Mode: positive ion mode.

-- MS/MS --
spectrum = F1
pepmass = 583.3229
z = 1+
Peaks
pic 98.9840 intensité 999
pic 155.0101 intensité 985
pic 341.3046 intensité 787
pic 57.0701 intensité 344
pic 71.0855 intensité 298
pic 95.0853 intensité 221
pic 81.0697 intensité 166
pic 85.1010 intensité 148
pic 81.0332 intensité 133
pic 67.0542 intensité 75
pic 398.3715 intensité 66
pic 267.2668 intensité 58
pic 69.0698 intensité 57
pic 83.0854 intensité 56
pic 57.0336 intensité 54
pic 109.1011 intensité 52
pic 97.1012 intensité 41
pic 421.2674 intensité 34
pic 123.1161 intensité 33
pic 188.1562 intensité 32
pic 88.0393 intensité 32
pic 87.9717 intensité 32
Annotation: Tentatively the lipid LPI 18:0 (C27H53O12P, [M+H-H2O]+). Elutes at 4.1 min.
Peak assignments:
  57.0336 = C3H5O+
  57.0701 = C4H9+
  67.0542 = C5H7+
  69.0698 = C5H9+
  71.0855 = C5H11+
  81.0332 = C5H5O+
  81.0697 = C6H9+
  83.0854 = C6H11+
  85.1010 = C6H13+
  95.0853 = C7H11+
  97.1012 = C7H13+
  98.9840 = H4O4P+
  109.1011 = C8H13+
  155.0101 = C3H8O5P+
  267.2668 = C18H35O+
  341.3046 = C21H41O3+

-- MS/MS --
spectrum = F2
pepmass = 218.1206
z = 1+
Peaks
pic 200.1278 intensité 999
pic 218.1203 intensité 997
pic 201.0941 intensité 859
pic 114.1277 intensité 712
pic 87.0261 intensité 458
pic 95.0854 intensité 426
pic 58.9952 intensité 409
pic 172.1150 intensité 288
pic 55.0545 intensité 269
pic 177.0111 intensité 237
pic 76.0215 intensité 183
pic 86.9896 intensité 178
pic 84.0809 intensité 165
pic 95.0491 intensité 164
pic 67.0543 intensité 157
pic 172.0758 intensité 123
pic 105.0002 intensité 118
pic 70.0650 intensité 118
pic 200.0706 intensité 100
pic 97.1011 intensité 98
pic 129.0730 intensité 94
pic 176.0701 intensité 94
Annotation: Likely formula C10H19NO2S ([M+H]+, ion C10H20NO2S+). Class: Carboxylic acids and derivatives. Elutes at 2.5 min.
Possible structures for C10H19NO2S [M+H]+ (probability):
  2-hexyl-1,3-thiazolidine-4-carboxylic acid, CCCCCCC1NC(C(=O)O)CS1 38%
  other 62%
Peak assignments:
  55.0545 = C4H7+ (C6H13NO2S lost)
  58.9952 = C2H3S+ (C8H17NO2 lost)
  67.0543 = C5H7+ (C5H13NO2S lost)
  70.0650 = C4H8N+ (C6H12O2S lost)
  76.0215 = C2H6NS+ (C8H14O2 lost)
  84.0809 = C5H10N+ (C5H10O2S lost)
  86.9896 = C3H3OS+ (C7H17NO lost)
  87.0261 = C4H7S+ (C6H13NO2 lost)
  95.0491 = C6H7O+ (C4H13NOS lost)
  95.0854 = C7H11+ (C3H9NO2S lost)
  97.1011 = C7H13+ (C3H7NO2S lost)
  105.0002 = C3H5O2S+ (C7H15N lost)
  114.1277 = C7H16N+ (C3H4O2S lost)
  129.0730 = C7H13S+ (C3H7NO2 lost)
  172.1150 = C9H18NS+ (CH2O2 lost)
  201.0941 = C10H17O2S+ (NH3 lost)
  218.1203 = C10H20NO2S+ (precursor)

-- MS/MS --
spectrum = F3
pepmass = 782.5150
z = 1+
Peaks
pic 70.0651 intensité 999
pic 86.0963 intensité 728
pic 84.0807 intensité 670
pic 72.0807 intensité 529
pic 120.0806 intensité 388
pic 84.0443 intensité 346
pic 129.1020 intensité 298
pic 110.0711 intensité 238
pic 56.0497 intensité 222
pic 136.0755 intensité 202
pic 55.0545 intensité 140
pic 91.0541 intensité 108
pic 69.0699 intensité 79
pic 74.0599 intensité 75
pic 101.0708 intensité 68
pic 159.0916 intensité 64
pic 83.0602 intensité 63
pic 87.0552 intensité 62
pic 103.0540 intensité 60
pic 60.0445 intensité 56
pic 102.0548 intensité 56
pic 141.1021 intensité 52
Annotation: Fragments with one fitting formula: 159.0916 C10H11N2+, 141.1021 C7H13N2O+, 136.0755 C8H10NO+, 129.1020 C6H13N2O+, 120.0806 C8H10N+, 110.0711 C5H8N3+, 103.0540 C8H7+, 102.0548 C4H8NO2+, 101.0708 C4H9N2O+, 91.0541 C7H7+, 87.0552 C3H7N2O+, 86.0963 C5H12N+, 84.0807 C5H10N+, 84.0443 C4H6NO+, 83.0602 C4H7N2+, 74.0599 C3H8NO+, 72.0807 C4H10N+, 70.0651 C4H8N+, 69.0699 C5H9+, 60.0445 C2H6NO+, 56.0497 C3H6N+, 55.0545 C4H7+. Commonly read as 136.0755 (tyrosine immonium), 120.0806 (phenylalanine immonium), 110.0711 (histidine immonium), though other structures fit. No formula scored well. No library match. Elutes at 2.5 min.

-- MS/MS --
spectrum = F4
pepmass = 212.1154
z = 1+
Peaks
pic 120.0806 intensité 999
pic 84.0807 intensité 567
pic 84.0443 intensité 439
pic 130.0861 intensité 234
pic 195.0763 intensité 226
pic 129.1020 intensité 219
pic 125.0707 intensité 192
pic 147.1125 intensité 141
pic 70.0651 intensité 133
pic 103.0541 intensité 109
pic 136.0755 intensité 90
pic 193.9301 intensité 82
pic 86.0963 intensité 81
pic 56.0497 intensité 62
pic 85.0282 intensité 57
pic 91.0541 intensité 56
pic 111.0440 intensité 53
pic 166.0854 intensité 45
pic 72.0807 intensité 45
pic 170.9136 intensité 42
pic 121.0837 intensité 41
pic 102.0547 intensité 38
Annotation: Fragments with one fitting formula: 147.1125 C6H15N2O2+, 136.0755 C8H10NO+, 129.1020 C6H13N2O+, 125.0707 C6H9N2O+, 120.0806 C8H10N+, 103.0541 C8H7+, 91.0541 C7H7+, 86.0963 C5H12N+, 84.0807 C5H10N+, 70.0651 C4H8N+, 56.0497 C3H6N+. Commonly read as 120.0806 (phenylalanine immonium), 84.0807 (lysine or pipecolate immonium), though other structures fit. No formula scored well. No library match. Elutes at 0.4 min.

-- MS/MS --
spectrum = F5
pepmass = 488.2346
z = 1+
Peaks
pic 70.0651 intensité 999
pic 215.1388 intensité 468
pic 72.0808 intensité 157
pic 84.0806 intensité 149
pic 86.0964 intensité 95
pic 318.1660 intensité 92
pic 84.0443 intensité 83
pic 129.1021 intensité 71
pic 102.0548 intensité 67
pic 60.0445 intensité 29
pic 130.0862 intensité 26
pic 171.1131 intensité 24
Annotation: Likely formula C20H33N5O9 ([M+H]+, ion C20H34N5O9+). Elutes at 1.7 min.
Peak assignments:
  70.0651 = C4H8N+
  72.0808 = C4H10N+
  84.0443 = C4H6NO+
  84.0806 = C5H10N+
  86.0964 = C5H12N+
  102.0548 = C4H8NO2+
  129.1021 = C6H13N2O+
  215.1388 = C10H19N2O3+
  318.1660 = C13H24N3O6+ (C7H10N2O3 lost)

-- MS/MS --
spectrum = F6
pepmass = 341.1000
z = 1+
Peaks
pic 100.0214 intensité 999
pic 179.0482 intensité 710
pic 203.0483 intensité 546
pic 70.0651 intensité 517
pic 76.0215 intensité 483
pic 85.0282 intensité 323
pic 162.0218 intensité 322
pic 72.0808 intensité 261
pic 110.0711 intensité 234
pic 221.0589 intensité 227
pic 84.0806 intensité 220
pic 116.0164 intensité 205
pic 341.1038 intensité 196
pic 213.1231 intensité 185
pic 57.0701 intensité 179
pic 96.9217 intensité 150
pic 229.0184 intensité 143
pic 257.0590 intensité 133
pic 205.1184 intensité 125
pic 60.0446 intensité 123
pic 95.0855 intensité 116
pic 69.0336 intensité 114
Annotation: Losses from the precursor: C6H10O5 to 179.0482. Fragments with one fitting formula: 110.0711 C5H8N3+, 95.0855 C7H11+, 85.0282 C4H5O2+, 84.0806 C5H10N+, 72.0808 C4H10N+, 70.0651 C4H8N+, 69.0336 C4H5O+, 60.0446 C2H6NO+, 57.0701 C4H9+. Commonly read as 110.0711 (histidine immonium), 84.0806 (lysine or pipecolate immonium), 70.0651 (proline immonium), though other structures fit. No formula scored well. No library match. Elutes at 0.3 min.

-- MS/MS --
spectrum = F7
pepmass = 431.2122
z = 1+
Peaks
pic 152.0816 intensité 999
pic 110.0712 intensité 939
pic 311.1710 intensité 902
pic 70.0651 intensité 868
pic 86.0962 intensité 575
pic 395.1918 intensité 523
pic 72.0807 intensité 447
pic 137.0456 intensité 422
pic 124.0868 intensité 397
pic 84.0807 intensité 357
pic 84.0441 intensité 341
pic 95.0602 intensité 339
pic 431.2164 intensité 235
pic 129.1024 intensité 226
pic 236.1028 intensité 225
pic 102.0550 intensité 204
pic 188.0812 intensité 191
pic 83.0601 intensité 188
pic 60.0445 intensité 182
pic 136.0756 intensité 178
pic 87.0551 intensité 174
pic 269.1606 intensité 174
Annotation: Likely formula C18H30N4O8 ([M+H]+, ion C18H31N4O8+). Elutes at 0.9 min.
Possible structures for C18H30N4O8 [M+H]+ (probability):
  CC(C)CC(NC(=O)C(Cc1c[nH]cn1)NCC1(O)OC(CO)C(O)C1O)C(=O)O (in silico) 6%
  CC(C)CC(NC(=O)C(Cc1cnc[nH]1)NC1OC(CO)C(O)C(O)C1O)C(=O)O 5%
  CCC(C)C(NC(=O)C(Cc1c[nH]cn1)NCC1(O)OC(CO)C(O)C1O)C(=O)O (in silico) 3%
  other 86%
Peak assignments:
  60.0445 = C2H6NO+
  70.0651 = C4H8N+
  72.0807 = C4H10N+
  83.0601 = C4H7N2+
  84.0441 = C4H6NO+
  84.0807 = C5H10N+
  86.0962 = C5H12N+
  87.0551 = C3H7N2O+
  95.0602 = C5H7N2+
  102.0550 = C4H8NO2+
  110.0712 = C5H8N3+
  124.0868 = C6H10N3+
  129.1024 = C6H13N2O+
  136.0756 = C8H10NO+
  137.0456 = C5H5N4O+
  152.0816 = C7H10N3O+
  188.0812 = C10H10N3O+
  236.1028 = C11H14N3O3+ (C7H17NO5 lost)
  269.1606 = C12H21N4O3+ (C6H10O5 lost)
  311.1710 = C14H23N4O4+ (C4H8O4 lost)
  395.1918 = C18H27N4O6+ (2 H2O lost)
  431.2164 = C18H31N4O8+ (precursor)

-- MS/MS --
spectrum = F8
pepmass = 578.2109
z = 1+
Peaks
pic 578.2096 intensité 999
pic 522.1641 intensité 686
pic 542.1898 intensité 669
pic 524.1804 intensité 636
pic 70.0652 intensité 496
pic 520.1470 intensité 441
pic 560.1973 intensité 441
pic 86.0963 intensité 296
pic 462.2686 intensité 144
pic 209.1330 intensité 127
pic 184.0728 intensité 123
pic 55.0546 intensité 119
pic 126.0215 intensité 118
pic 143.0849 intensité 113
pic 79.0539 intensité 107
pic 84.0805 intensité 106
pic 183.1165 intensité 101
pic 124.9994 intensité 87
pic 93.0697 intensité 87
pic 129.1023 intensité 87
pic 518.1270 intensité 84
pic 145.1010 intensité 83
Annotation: Losses from the precursor: 2 H2O to 542.1898, 3 H2O to 524.1804. Fragments with one fitting formula: 145.1010 C11H13+, 143.0849 C11H11+, 129.1023 C6H13N2O+, 93.0697 C7H9+, 86.0963 C5H12N+, 84.0805 C5H10N+, 79.0539 C6H7+, 70.0652 C4H8N+, 55.0546 C4H7+. Commonly read as 84.0805 (lysine or pipecolate immonium), 70.0652 (proline immonium), though other structures fit. Formula candidates: C30H32N3O9+ (score 0.17, explains 79%). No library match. Elutes at 2.7 min.

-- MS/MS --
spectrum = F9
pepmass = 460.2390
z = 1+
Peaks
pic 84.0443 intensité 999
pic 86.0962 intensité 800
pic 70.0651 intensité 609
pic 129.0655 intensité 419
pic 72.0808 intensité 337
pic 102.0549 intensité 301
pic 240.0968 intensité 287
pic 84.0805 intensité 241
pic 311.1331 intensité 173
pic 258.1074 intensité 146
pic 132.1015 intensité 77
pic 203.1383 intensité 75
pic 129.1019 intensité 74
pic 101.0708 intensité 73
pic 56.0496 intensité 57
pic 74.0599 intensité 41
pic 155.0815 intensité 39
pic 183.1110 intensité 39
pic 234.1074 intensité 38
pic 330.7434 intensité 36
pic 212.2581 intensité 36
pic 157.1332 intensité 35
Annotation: Likely formula C19H33N5O8 ([M+H]+, ion C19H34N5O8+). Elutes at 1.9 min.
Peak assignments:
  56.0496 = C3H6N+
  70.0651 = C4H8N+
  72.0808 = C4H10N+
  74.0599 = C3H8NO+
  84.0443 = C4H6NO+
  84.0805 = C5H10N+
  86.0962 = C5H12N+
  101.0708 = C4H9N2O+
  102.0549 = C4H8NO2+
  129.0655 = C5H9N2O2+
  129.1019 = C6H13N2O+
  132.1015 = C6H14NO2+
  203.1383 = C9H19N2O3+
  240.0968 = C10H14N3O4+
  258.1074 = C10H16N3O5+

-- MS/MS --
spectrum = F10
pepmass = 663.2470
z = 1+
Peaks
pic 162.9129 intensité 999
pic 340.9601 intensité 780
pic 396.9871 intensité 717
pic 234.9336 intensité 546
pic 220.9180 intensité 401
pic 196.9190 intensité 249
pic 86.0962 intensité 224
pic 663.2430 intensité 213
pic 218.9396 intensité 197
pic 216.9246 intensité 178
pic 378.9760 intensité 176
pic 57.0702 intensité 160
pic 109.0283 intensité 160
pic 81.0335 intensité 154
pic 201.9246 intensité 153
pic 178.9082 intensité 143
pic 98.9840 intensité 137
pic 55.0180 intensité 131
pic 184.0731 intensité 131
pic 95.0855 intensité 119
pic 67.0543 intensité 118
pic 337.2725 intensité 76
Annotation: Fragments with one fitting formula: 109.0283 C6H5O2+, 95.0855 C7H11+, 86.0962 C5H12N+, 81.0335 C5H5O+, 67.0543 C5H7+, 57.0702 C4H9+, 55.0180 C3H3O+. No formula scored well. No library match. Elutes at 5.7 min.

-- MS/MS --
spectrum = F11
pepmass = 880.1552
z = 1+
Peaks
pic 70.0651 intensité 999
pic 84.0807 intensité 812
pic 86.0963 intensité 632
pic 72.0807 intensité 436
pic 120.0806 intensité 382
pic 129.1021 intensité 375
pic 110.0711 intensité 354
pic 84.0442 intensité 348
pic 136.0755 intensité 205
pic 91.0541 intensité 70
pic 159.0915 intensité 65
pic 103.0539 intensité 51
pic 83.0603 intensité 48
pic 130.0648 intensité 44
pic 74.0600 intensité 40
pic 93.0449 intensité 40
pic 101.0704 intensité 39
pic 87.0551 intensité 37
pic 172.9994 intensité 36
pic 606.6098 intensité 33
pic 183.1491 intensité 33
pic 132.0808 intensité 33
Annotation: Fragments with one fitting formula: 159.0915 C10H11N2+, 136.0755 C8H10NO+, 129.1021 C6H13N2O+, 120.0806 C8H10N+, 110.0711 C5H8N3+, 103.0539 C8H7+, 91.0541 C7H7+, 86.0963 C5H12N+, 84.0807 C5H10N+, 84.0442 C4H6NO+, 72.0807 C4H10N+, 70.0651 C4H8N+. Commonly read as 136.0755 (tyrosine immonium), 120.0806 (phenylalanine immonium), 110.0711 (histidine immonium), though other structures fit. No formula scored well. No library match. Elutes at 6.0 min.

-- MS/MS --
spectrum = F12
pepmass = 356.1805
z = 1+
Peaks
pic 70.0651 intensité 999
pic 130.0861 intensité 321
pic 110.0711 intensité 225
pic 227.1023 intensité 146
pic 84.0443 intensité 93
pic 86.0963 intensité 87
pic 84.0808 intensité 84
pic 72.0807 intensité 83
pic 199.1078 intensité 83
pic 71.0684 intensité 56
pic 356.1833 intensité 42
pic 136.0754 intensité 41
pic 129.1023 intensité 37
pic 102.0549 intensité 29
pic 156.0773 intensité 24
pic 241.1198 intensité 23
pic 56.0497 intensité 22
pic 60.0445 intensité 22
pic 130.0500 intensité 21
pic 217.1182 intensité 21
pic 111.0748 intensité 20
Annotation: Likely formula C16H25N3O6 ([M+H]+, ion C16H26N3O6+). Elutes at 2.0 min.
Peak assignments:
  70.0651 = C4H8N+
  72.0807 = C4H10N+
  84.0443 = C4H6NO+
  84.0808 = C5H10N+
  86.0963 = C5H12N+
  110.0711 = C5H8N3+
  130.0861 = C6H12NO2+
  136.0754 = C8H10NO+
  199.1078 = C9H15N2O3+ (C7H11NO3 lost)
  227.1023 = C10H15N2O4+ (C6H11NO2 lost)
  356.1833 = C16H26N3O6+ (precursor)

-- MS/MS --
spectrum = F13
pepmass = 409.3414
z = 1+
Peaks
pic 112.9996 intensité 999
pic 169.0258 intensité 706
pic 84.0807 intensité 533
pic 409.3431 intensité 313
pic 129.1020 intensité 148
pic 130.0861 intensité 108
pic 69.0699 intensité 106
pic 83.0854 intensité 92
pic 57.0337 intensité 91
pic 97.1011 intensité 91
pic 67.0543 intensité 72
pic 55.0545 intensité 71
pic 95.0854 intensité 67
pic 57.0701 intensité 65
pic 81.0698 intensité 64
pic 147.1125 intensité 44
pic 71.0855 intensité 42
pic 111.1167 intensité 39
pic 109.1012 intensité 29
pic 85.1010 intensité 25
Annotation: Likely the lipid FA 18:2 amide of lysine (C24H44N2O3, [M+H]+). Elutes at 2.8 min.

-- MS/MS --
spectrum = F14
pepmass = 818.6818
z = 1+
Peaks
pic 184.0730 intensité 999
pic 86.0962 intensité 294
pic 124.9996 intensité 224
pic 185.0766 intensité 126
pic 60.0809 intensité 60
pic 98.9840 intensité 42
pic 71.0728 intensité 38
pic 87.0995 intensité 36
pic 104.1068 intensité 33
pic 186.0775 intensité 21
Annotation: Fragments with one fitting formula: 86.0962 C5H12N+, 60.0809 C3H10N+. No formula scored well. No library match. Elutes at 3.8 min.

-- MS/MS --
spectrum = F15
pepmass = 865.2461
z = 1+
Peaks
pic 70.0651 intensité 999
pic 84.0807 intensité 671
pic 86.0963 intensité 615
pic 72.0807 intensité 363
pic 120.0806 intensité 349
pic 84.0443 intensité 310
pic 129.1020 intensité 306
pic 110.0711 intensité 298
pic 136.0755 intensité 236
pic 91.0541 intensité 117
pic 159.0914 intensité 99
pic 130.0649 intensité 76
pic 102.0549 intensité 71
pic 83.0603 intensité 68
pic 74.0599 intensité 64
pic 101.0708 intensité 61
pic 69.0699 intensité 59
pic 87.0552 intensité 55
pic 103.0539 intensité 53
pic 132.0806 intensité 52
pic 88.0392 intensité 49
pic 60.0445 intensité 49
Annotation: Fragments with one fitting formula: 159.0914 C10H11N2+, 136.0755 C8H10NO+, 132.0806 C9H10N+, 130.0649 C9H8N+, 129.1020 C6H13N2O+, 120.0806 C8H10N+, 110.0711 C5H8N3+, 103.0539 C8H7+, 102.0549 C4H8NO2+, 101.0708 C4H9N2O+, 91.0541 C7H7+, 87.0552 C3H7N2O+, 86.0963 C5H12N+, 84.0807 C5H10N+, 84.0443 C4H6NO+, 83.0603 C4H7N2+, 74.0599 C3H8NO+, 72.0807 C4H10N+, 70.0651 C4H8N+, 69.0699 C5H9+. Commonly read as 136.0755 (tyrosine immonium), 120.0806 (phenylalanine immonium), 110.0711 (histidine immonium), though other structures fit. No formula scored well. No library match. Elutes at 2.5 min.

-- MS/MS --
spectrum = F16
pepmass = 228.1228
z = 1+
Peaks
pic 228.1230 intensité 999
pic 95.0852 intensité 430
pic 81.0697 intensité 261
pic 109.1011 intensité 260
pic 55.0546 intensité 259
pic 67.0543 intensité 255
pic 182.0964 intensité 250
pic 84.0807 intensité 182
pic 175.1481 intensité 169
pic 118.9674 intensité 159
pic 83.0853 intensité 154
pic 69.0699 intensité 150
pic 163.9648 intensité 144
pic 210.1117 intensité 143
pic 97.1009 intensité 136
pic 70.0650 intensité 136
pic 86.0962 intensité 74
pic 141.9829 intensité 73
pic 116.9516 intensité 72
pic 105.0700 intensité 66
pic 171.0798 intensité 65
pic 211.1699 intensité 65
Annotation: Tentative composition C11H18NO4+. This spectrum alone may not be enough to confirm it. Elutes at 3.7 min.
Peak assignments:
  55.0546 = C4H7+ (C7H11NO4 lost)
  67.0543 = C5H7+ (C6H11NO4 lost)
  69.0699 = C5H9+ (C6H9NO4 lost)
  81.0697 = C6H9+ (C5H9NO4 lost)
  83.0853 = C6H11+ (C5H7NO4 lost)
  95.0852 = C7H11+ (C4H7NO4 lost)
  97.1009 = C7H13+ (C4H5NO4 lost)
  105.0700 = C8H9+ (C3H9NO4 lost)
  109.1011 = C8H13+ (C3H5NO4 lost)
  210.1117 = C11H16NO3+ (H2O lost)
  228.1230 = C11H18NO4+ (precursor)

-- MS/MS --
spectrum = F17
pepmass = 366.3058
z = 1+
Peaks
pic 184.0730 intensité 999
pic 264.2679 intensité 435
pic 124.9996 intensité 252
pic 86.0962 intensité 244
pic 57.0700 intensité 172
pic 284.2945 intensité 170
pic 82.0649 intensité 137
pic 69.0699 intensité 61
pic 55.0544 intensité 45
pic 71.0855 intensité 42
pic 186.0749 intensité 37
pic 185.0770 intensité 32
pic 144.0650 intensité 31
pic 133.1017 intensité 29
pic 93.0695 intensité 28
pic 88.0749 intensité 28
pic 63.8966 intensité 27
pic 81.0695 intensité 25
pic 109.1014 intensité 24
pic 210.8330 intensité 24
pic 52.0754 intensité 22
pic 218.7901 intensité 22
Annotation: Fragments with one fitting formula: 86.0962 C5H12N+, 82.0649 C5H8N+, 69.0699 C5H9+, 57.0700 C4H9+. No formula scored well. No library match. Elutes at 4.2 min.

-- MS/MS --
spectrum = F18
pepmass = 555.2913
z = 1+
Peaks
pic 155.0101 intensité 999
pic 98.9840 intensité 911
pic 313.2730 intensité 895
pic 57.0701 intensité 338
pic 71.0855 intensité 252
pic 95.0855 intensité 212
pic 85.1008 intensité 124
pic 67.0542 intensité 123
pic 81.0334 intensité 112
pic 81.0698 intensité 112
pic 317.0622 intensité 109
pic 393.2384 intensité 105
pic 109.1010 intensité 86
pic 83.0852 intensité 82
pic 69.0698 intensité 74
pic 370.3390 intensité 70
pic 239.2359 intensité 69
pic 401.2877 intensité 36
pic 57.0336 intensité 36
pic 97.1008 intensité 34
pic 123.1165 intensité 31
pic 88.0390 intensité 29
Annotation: Likely the lipid LPI 16:0 (C25H49O12P, [M+H-H2O]+). Elutes at 6.0 min.
Peak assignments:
  57.0701 = C4H9+
  67.0542 = C5H7+
  69.0698 = C5H9+
  71.0855 = C5H11+
  81.0334 = C5H5O+
  81.0698 = C6H9+
  83.0852 = C6H11+
  85.1008 = C6H13+
  95.0855 = C7H11+
  98.9840 = H4O4P+
  109.1010 = C8H13+
  155.0101 = C3H8O5P+
  239.2359 = C16H31O+
  313.2730 = C19H37O3+
  317.0622 = C9H18O10P+
  393.2384 = C19H38O6P+ (C6H10O5 lost)

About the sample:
Sample origin: Mus musculus
Mass spectrometer: Q Exactive
Study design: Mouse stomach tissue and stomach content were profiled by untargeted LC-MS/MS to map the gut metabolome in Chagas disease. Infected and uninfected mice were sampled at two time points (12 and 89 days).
Health: uninfected
Method: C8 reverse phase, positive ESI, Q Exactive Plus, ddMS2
Material: stomach tissue
Stomach position: left
Time: 89 days
Title: Mice GIMap Stomach Positive
